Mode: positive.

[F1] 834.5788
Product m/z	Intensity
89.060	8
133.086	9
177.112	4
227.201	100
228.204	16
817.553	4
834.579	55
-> [M+NH4]+ of C40H80O16; probably CCCCCCCCCCCC(=O)OCCOCCOCCOCCOCCOCCOCCOCCOCCOCCOCCOCCOCCOCCO or a near isomer. Class: Fatty Acyls. RT 6.3 min.
Candidates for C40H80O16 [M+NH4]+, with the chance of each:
  CCCCCCCCCCCC(=O)OCCOCCOCCOCCOCCOCCOCCOCCOCCOCCOCCOCCOCCOCCO (0.76)
  none of these (0.24)
Assigned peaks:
  89.060 = C4H9O2+
  133.086 = C6H13O3+
  227.201 = C14H27O2+
  817.553 = C40H81O16+ loss of NH3
  834.579 = C40H84NO16+ (precursor)

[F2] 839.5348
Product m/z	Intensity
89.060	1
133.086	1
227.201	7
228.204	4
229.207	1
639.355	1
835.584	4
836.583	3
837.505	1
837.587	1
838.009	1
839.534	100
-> [M+Na]+ of C40H80O16; a weak lead is CCCCCCCCCCCC(=O)OCCOCCOCCOCCOCCOCCOCCOCCOCCOCCOCCOCCOCCOCCO or something close to it. RT 6.3 min.

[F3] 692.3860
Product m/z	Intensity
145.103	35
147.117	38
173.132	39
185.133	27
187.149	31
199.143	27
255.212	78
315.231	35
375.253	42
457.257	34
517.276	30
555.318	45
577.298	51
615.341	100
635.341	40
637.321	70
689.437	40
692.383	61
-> Tentative composition C33H58NO14+. This scan alone may not settle the call. RT 6.1 min.

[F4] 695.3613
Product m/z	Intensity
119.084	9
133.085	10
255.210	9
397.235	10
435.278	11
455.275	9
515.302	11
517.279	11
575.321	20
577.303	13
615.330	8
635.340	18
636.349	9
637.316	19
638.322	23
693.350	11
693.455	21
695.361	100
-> Tentative composition C34H56NaO13+. This scan alone may not settle the call. RT 6.1 min.
Assigned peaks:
  133.085 = C6H13O3+
  255.210 = C19H27+
  397.235 = C23H34NaO4+
  455.275 = C26H40NaO5+
  517.279 = C27H42NaO8+ loss of C7H14O5
  577.303 = C31H45O10+ loss of C3H11NaO3
  635.340 = C32H52NaO11+ loss of C2H4O2
  637.316 = C31H50NaO12+ loss of C3H6O
  695.361 = C34H56NaO13+ (precursor)

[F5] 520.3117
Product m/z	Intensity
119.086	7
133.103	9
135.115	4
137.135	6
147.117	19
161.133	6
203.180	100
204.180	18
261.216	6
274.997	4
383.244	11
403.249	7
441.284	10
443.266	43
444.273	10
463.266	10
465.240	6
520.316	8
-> Tentative composition C25H46NO10+. RT 6.1 min.
Assigned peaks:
  119.086 = C9H11+
  147.117 = C11H15+
  161.133 = C12H17+
  203.180 = C15H23+
  383.244 = C21H35O6+ loss of C4H11NO4
  403.249 = C24H35O5+ loss of CH11NO5
  441.284 = C24H41O7+ loss of CH5NO3
  443.266 = C23H39O8+ loss of C2H7NO2
  520.316 = C25H46NO10+ (precursor)

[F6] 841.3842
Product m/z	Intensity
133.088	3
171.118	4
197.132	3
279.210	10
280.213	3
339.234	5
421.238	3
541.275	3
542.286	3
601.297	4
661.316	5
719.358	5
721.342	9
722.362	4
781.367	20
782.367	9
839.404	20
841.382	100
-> Tentative composition C39H62NaO18+. This ion alone may not settle the call. RT 6.1 min.
Assigned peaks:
  197.132 = C15H17+
  279.210 = C21H27+
  421.238 = C27H33O4+
  541.275 = C29H42NaO8+
  542.286 = C29H43NaO8+•
  601.297 = C31H46NaO10+
  661.316 = C33H50NaO12+ loss of C6H12O6
  719.358 = C36H56NaO13+ loss of C3H6O5
  781.367 = C39H57O16+ loss of H5NaO2
  782.367 = C37H59NaO16+•
  841.382 = C39H62NaO18+ (precursor)

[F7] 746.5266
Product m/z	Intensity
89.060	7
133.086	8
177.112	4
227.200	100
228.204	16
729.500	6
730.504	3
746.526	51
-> [M+NH4]+ of C36H72O14; probably CCCCCCCCCCCC(=O)OCCOCCOCCOCCOCCOCCOCCOCCOCCOCCOCCOCCO or a near isomer. Class: Fatty Acyls. RT 6.3 min.
Candidates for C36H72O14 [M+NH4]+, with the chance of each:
  CCCCCCCCCCCC(=O)OCCOCCOCCOCCOCCOCCOCCOCCOCCOCCOCCOCCO (0.72)
  none of these (0.28)
Assigned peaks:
  89.060 = C4H9O2+
  133.086 = C6H13O3+
  177.112 = C8H17O4+
  227.200 = C14H27O2+
  729.500 = C36H73O14+ loss of NH3
  746.526 = C36H76NO14+ (precursor)

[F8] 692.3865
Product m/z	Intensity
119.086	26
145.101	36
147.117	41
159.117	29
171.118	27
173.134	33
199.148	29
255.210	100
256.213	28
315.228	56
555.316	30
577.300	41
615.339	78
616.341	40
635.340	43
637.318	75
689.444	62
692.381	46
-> Tentative composition C33H58NO14+. This scan alone may not settle the call. RT 6.1 min.
Assigned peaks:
  119.086 = C9H11+
  145.101 = C11H13+
  147.117 = C11H15+
  159.117 = C12H15+
  171.118 = C13H15+
  199.148 = C15H19+
  255.210 = C19H27+
  555.316 = C29H47O10+ loss of C4H11NO4
  577.300 = C31H45O10+ loss of C2H13NO4
  615.339 = C31H51O12+ loss of C2H7NO2
  692.381 = C33H58NO14+ (precursor)

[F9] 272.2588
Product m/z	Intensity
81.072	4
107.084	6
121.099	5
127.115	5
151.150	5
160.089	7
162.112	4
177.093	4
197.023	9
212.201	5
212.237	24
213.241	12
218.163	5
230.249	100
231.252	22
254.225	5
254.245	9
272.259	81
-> Ion formula C16H34NO2+; adduct and structure open. This scan alone may not settle the call. RT 6.1 min.
Assigned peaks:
  212.201 = C13H26NO+ loss of C3H8O
  212.237 = C14H30N+ loss of C2H4O2
  230.249 = C14H32NO+ loss of C2H2O
  272.259 = C16H34NO2+ (precursor)

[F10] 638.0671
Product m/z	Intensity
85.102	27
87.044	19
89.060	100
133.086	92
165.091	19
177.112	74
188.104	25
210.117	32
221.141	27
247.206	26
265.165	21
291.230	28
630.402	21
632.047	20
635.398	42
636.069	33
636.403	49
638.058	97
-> Low-mass fragments fit 133.086 C6H13O3+, 89.060 C4H9O2+, 87.044 C4H7O2+. No confident formula. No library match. RT 6.2 min.

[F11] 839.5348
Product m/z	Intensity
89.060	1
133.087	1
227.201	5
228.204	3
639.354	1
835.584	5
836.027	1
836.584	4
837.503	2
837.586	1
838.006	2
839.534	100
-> Tentative composition C40H80NaO16+. RT 6.3 min.

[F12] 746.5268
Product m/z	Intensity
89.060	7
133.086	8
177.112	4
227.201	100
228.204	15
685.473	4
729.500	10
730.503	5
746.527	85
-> [M+NH4]+ of C36H72O14; probably CCCCCCCCCCCC(=O)OCCOCCOCCOCCOCCOCCOCCOCCOCCOCCOCCOCCO or a near isomer. Class: Fatty Acyls. RT 6.3 min.
Candidates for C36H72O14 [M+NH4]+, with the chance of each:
  CCCCCCCCCCCC(=O)OCCOCCOCCOCCOCCOCCOCCOCCOCCOCCOCCOCCO (0.72)
  none of these (0.28)
Assigned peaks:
  89.060 = C4H9O2+
  133.086 = C6H13O3+
  227.201 = C14H27O2+
  685.473 = C34H69O13+ loss of C2H7NO
  729.500 = C36H73O14+ loss of NH3
  746.527 = C36H76NO14+ (precursor)

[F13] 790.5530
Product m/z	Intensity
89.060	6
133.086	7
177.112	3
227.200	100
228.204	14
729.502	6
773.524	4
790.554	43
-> [M+NH4]+ of C38H76O15; probably CCCCCCCCCCCC(=O)OCCOCCOCCOCCOCCOCCOCCOCCOCCOCCOCCOCCOCCO or a near isomer. Class: Fatty Acyls. RT 6.3 min.
Candidates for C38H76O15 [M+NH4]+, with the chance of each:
  CCCCCCCCCCCC(=O)OCCOCCOCCOCCOCCOCCOCCOCCOCCOCCOCCOCCOCCO (0.74)
  none of these (0.26)
Assigned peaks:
  89.060 = C4H9O2+
  133.086 = C6H13O3+
  227.200 = C14H27O2+
  729.502 = C36H73O14+ loss of C2H7NO
  790.554 = C38H80NO15+ (precursor)

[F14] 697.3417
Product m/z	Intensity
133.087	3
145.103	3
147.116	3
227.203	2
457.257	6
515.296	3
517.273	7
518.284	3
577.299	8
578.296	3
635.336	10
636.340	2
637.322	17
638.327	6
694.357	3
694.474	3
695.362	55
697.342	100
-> Tentative composition C33H54NaO14+. This scan alone may not settle the call. RT 6.1 min.

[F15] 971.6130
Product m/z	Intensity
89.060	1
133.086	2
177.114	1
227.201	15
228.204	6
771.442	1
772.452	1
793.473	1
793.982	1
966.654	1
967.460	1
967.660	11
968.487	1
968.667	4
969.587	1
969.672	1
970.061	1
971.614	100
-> Tentative composition C46H92NaO19+. This ion alone may not settle the call. RT 6.2 min.

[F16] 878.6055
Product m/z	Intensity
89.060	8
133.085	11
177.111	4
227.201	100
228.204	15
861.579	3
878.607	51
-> [M+NH4]+ of C42H84O17; probably CCCCCCCCCCCC(=O)OCCOCCOCCOCCOCCOCCOCCOCCOCCOCCOCCOCCOCCOCCOCCO or a near isomer. Class: Fatty Acyls. RT 6.2 min.
Candidates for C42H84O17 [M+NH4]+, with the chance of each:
  CCCCCCCCCCCC(=O)OCCOCCOCCOCCOCCOCCOCCOCCOCCOCCOCCOCCOCCOCCOCCO (0.76)
  none of these (0.24)
Assigned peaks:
  89.060 = C4H9O2+
  133.085 = C6H13O3+
  177.111 = C8H17O4+
  227.201 = C14H27O2+
  878.607 = C42H88NO17+ (precursor)

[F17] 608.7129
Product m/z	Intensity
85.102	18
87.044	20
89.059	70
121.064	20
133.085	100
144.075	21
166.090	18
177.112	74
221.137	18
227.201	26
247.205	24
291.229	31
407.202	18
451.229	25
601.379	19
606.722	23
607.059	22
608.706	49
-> Low-mass fragments fit 89.059 C4H9O2+, 87.044 C4H7O2+, 85.102 C6H13+. No confident formula. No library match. RT 6.2 min.

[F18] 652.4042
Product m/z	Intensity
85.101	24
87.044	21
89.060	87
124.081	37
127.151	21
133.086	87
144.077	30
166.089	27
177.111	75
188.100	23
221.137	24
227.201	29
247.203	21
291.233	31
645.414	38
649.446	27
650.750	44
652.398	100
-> Low-mass fragments fit 133.086 C6H13O3+, 89.060 C4H9O2+, 87.044 C4H7O2+, 85.101 C6H13+. No confident formula. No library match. RT 6.2 min.

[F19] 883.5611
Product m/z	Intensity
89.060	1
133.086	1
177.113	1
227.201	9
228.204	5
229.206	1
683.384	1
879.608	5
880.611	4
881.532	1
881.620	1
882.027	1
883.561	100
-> [M+Na]+ of C42H84O17; a weak lead is CCCCCCCCCCCC(=O)OCCOCCOCCOCCOCCOCCOCCOCCOCCOCCOCCOCCOCCOCCOCCO or something close to it. RT 6.3 min.

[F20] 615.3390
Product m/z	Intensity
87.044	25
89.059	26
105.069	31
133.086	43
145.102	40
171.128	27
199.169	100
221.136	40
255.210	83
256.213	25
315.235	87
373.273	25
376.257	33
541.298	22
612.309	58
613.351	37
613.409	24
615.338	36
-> Low-mass fragments fit 133.086 C6H13O3+, 105.069 C8H9+, 87.044 C4H7O2+. No confident formula. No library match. RT 6.1 min.

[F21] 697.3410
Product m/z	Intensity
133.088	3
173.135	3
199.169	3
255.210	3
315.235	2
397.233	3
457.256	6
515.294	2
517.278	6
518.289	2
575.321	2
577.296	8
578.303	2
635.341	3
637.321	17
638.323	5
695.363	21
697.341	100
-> Tentative composition C33H54NaO14+. This scan alone may not settle the call. RT 6.1 min.
Assigned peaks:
  199.169 = C12H23O2+
  255.210 = C19H27+
  397.233 = C23H34NaO4+
  457.256 = C25H38NaO6+
  517.278 = C27H42NaO8+ loss of C6H12O6
  577.296 = C29H46NaO10+ loss of C4H8O4
  635.341 = C32H52NaO11+ loss of CH2O3
  697.341 = C33H54NaO14+ (precursor)

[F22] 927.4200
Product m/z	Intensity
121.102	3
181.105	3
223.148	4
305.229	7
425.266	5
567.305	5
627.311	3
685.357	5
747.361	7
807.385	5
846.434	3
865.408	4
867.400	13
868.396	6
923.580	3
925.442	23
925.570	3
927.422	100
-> Tentative composition C43H68NaO20+. This scan alone may not settle the call. RT 6.1 min.
Assigned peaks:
  121.102 = C9H13+
  223.148 = C17H19+
  425.266 = C25H38NaO4+
  627.311 = C33H48NaO10+
  685.357 = C36H54NaO11+
  927.422 = C43H68NaO20+ (precursor)

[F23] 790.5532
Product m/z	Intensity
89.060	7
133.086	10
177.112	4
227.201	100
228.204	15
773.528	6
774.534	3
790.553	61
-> [M+NH4]+ of C38H76O15; probably CCCCCCCCCCCC(=O)OCCOCCOCCOCCOCCOCCOCCOCCOCCOCCOCCOCCOCCO or a near isomer. Class: Fatty Acyls. RT 6.3 min.
Candidates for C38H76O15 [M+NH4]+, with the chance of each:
  CCCCCCCCCCCC(=O)OCCOCCOCCOCCOCCOCCOCCOCCOCCOCCOCCOCCOCCO (0.74)
  none of these (0.26)
Assigned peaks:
  89.060 = C4H9O2+
  133.086 = C6H13O3+
  177.112 = C8H17O4+
  227.201 = C14H27O2+
  773.528 = C38H77O15+ loss of NH3
  790.553 = C38H80NO15+ (precursor)

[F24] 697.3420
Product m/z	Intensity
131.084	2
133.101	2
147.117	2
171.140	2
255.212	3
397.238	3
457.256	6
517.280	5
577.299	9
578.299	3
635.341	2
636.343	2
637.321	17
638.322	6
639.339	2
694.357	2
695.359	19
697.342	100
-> Tentative composition C33H54NaO14+. This scan alone may not settle the call. RT 6.1 min.

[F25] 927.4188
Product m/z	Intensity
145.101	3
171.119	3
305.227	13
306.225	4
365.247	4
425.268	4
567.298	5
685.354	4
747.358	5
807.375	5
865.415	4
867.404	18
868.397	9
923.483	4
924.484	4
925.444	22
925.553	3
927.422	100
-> Tentative composition C43H68NaO20+. This scan alone may not settle the call. RT 6.2 min.
Assigned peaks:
  145.101 = C11H13+
  305.227 = C23H29+
  365.247 = C25H33O2+
  685.354 = C36H54NaO11+
  747.358 = C37H56NaO14+ loss of C6H12O6
  865.415 = C42H66NaO17+ loss of CH2O3
  867.404 = C43H63O18+ loss of H5NaO2
  927.422 = C43H68NaO20+ (precursor)

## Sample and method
Sample origin: Homo sapiens
Mass spectrometer: maXis impact HD
Preparation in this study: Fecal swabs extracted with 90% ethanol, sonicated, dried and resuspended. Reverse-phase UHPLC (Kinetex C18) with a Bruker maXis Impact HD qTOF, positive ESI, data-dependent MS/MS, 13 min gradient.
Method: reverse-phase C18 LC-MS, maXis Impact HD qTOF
Material: stool (fecal swab)
Extract: 90% ethanol-water
Dataset: American Gut Phase 1 - Metabolomics
Keywords: human, stool, fecal, metabolome
